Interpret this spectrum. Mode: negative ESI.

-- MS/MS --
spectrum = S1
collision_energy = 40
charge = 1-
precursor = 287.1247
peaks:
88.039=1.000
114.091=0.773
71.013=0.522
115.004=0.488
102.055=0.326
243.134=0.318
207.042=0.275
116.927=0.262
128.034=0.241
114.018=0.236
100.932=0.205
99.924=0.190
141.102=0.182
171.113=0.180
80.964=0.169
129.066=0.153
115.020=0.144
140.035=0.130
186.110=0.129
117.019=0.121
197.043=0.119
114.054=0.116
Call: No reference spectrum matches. Tentative formulas, best first: C12H19N2O6- 0.59. If C12H19N2O6-: main product ions: 243.134 C11H19N2O4-, 197.043 C9H9O5-, 186.110 C9H16NO3-, 171.113 C8H15N2O2-, 141.102 C7H13N2O-, 140.035 C6H6NO3-, 129.066 C5H9N2O2-, 128.034 C5H6NO3-, 117.019 C4H5O4-, 115.004 C4H3O4-, 114.091 C6H12NO-, 114.054 C5H8NO2-, 114.018 C4H4NO3-, 102.055 C4H8NO2-, 88.039 C3H6NO2-, 71.013 C3H3O2-. Neutral losses: CO2 to 243.134. Elutes at 90 s.
